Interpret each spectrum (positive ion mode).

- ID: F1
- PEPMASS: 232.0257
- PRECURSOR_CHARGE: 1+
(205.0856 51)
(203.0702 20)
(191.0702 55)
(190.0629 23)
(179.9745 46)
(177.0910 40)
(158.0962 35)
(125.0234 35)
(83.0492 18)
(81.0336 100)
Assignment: Fragments with one fitting formula: 125.0234 C6H5O3+, 83.0492 C5H7O+, 81.0336 C5H5O+. Elutes at 2.3 min.

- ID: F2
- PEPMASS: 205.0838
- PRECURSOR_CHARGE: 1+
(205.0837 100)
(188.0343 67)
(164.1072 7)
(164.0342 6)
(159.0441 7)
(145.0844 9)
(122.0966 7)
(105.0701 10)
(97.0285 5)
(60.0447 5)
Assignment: Ion formula probably C10H14NaO3+. A better scan would help confirm this. Elutes at 2.3 min.

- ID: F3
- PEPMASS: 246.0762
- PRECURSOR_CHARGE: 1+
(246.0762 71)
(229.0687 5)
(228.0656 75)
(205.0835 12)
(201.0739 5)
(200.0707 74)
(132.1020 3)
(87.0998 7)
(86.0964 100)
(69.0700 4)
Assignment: C13H12NO4+; most likely C13H11NO4 as [M+H]+. No structure assigned. Confidence 0.76. Elutes at 2.3 min.
Fragment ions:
- 200.0707: C12H10NO2+ (CH2O2 lost)
- 228.0656: C13H10NO3+ (H2O lost)
- 246.0762: C13H12NO4+ (precursor)

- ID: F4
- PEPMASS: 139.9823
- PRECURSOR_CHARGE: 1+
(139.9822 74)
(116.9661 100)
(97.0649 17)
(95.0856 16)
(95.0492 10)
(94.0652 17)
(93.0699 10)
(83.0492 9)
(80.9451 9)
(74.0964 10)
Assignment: Not annotated. Elutes at 2.3 min.

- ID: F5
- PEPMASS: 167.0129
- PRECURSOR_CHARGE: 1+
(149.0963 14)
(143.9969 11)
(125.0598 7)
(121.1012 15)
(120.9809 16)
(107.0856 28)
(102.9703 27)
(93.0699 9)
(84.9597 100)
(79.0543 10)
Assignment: Likely inorganic or metal-containing ion. A better scan would help confirm this. Confidence 0.78. Elutes at 2.3 min.

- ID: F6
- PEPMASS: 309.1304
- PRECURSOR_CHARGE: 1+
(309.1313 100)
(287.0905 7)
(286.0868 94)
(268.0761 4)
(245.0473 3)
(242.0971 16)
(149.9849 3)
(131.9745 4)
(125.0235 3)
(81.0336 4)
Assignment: The ion is C14H22NaO6+. A better scan would help confirm this. Some main peaks are unassigned, so the spectrum may be mixed. Elutes at 2.3 min.

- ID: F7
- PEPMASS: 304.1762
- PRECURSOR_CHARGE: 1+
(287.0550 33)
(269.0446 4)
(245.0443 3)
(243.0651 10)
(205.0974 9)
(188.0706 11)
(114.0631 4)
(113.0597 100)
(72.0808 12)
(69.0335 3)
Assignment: [M+NH4]+ of C14H22O6; best candidate, uncertain: C=C(C)C(=O)OCCOCCOCCOC(=O)C(=C)C. Confidence 0.63. Elutes at 2.3 min.
Chance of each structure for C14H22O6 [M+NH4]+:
- C=C(C)C(=O)OCCOCCOCCOC(=O)C(=C)C 0.63
- none of these 0.37
Fragment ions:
- 113.0597: C6H9O2+
- 188.0706: C11H10NO2+

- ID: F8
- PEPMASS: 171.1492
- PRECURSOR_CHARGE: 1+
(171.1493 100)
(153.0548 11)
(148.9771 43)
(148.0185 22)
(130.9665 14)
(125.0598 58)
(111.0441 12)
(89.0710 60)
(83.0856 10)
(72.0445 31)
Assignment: C9H19N2O+; most likely C9H18N2O as [M+H]+. No structure assigned. Elutes at 2.3 min.

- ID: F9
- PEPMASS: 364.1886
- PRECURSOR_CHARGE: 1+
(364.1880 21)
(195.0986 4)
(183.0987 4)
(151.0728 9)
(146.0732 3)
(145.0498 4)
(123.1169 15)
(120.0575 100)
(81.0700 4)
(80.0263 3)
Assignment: C17H31ClNO5+; most likely C17H30ClNO5 as [M+H]+. No structure assigned. Confidence 0.79. Elutes at 2.4 min.
Chance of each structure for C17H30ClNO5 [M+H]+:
- CC1(C)CC(OC(=O)CCC(=O)OCCO)CC(C)(C)N1CCCl (in silico) 0.18
- none of these 0.82
Fragment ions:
- 81.0700: C6H9+
- 120.0575: C5H11ClN+
- 123.1169: C9H15+
- 364.1880: C17H31ClNO5+ (precursor)

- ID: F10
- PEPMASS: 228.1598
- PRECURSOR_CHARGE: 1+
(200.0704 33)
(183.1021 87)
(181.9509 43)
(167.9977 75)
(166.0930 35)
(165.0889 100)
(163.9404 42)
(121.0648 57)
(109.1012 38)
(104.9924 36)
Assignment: Ion formula probably C12H22NO3+. A better scan would help confirm this. Elutes at 2.4 min.

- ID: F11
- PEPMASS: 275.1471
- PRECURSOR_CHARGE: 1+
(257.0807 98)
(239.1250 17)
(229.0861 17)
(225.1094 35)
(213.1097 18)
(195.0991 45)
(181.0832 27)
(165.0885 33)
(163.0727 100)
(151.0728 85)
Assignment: Ion formula probably C9H19N6O4+. Confidence 0.61. Elutes at 2.4 min.
Chance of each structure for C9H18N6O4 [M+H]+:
- COCN(CO)c1nc(N)nc(N(CO)COC)n1 (in silico) 0.09
- COCN(COC)c1nc(N)nc(N(CO)CO)n1 0.07
- COCNc1nc(NCOC)nc(N(CO)CO)n1 0.04
- none of these 0.80
Fragment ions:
- 163.0727: C6H7N6+
- 165.0885: C6H9N6+
- 181.0832: C6H9N6O+ (C3H10O3 lost)
- 195.0991: C7H11N6O+ (C2H8O3 lost)
- 213.1097: C7H13N6O2+ (C2H6O2 lost)
- 225.1094: C8H13N6O2+ (CH6O2 lost)
- 239.1250: C9H15N6O2+ (2 H2O lost)

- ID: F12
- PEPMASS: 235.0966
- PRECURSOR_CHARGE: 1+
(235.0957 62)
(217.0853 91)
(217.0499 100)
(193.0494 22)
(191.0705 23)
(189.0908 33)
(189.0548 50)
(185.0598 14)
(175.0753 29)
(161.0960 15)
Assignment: C13H15O4+; most likely C13H14O4 as [M+H]+. No structure assigned. Confidence 0.83. Elutes at 2.4 min.
Fragment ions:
- 161.0960: C11H13O+ (C2H2O3 lost)
- 175.0753: C11H11O2+ (C2H4O2 lost)
- 185.0598: C12H9O2+ (CH6O2 lost)
- 189.0548: C11H9O3+ (C2H6O lost)
- 189.0908: C12H13O2+ (CH2O2 lost)
- 191.0705: C11H11O3+ (C2H4O lost)
- 193.0494: C10H9O4+ (C3H6 lost)
- 217.0853: C13H13O3+ (H2O lost)
- 235.0957: C13H15O4+ (precursor)

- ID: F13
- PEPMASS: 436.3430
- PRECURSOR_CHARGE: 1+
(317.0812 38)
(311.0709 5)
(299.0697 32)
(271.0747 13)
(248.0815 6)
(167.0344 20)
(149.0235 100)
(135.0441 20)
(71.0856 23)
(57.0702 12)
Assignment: [M+NH4]+ of C26H42O4; a weak lead is Diisononyl phthalate, CC(C)CCCCCCOC(=O)c1ccccc1C(=O)OCCCCCCC(C)C or something close to it. Confidence 0.54. Elutes at 2.4 min.
Chance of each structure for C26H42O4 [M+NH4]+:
- Diisononyl phthalate, CC(C)CCCCCCOC(=O)c1ccccc1C(=O)OCCCCCCC(C)C 0.29
- none of these 0.71
Fragment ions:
- 57.0702: C4H9+
- 71.0856: C5H11+
- 135.0441: C8H7O2+
- 149.0235: C8H5O3+
- 167.0344: C8H7O4+

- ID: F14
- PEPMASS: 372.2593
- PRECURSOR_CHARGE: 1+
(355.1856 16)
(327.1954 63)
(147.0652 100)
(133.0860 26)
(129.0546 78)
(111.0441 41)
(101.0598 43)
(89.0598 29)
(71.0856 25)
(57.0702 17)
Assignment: C16H38NO8+; most likely C16H34O8 as [M+NH4]+. No structure assigned. Likely class: Organooxygen compounds. A better scan would help confirm this. Confidence 0.87. Elutes at 2.4 min.
Chance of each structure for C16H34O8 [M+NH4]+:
- CCOCCOCCOCCOCCOCCOCCOCCO 0.16
- none of these 0.84
Fragment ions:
- 57.0702: C4H9+
- 71.0856: C5H11+
- 89.0598: C4H9O2+
- 101.0598: C5H9O2+
- 111.0441: C6H7O2+
- 129.0546: C6H9O3+
- 133.0860: C6H13O3+
- 147.0652: C6H11O4+

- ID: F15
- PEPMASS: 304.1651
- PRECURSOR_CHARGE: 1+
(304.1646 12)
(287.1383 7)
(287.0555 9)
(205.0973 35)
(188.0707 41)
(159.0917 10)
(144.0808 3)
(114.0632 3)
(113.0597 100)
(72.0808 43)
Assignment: Likely Val-trp, CC(C)C(N)C(=O)NC(Cc1c[nH]c2ccccc12)C(=O)O or a close isomer (C16H21N3O3, [M+H]+). Confidence 0.79. Elutes at 2.4 min.
Chance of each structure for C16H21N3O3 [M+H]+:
- Val-trp, CC(C)C(N)C(=O)NC(Cc1c[nH]c2ccccc12)C(=O)O 0.79
- 2-(2-aminopentanoylamino)-3-(1H-indol-3-yl)propanoic acid, CCCC(N)C(=O)NC(Cc1c[nH]c2ccccc12)C(=O)O 0.04
- none of these 0.17
Fragment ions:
- 72.0808: C4H10N+
- 113.0597: C6H9O2+
- 159.0917: C10H11N2+
- 188.0707: C11H10NO2+
- 205.0973: C11H13N2O2+ (C5H9NO lost)
- 287.1383: C16H19N2O3+ (NH3 lost)
- 304.1646: C16H22N3O3+ (precursor)

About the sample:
Organism: Alternaria
Mass spectrometer: Q Exactive
Study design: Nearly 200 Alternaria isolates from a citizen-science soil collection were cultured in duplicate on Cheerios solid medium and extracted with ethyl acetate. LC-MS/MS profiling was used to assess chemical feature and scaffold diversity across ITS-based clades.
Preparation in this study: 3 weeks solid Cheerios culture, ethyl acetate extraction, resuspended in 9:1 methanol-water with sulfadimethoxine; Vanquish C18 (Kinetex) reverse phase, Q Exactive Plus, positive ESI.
Material: fungal culture extract
Method: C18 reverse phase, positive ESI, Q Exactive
Extract: ethyl acetate
Time: 3 weeks
Data set: Chemical and Genetic Fungal Diversity
Accession: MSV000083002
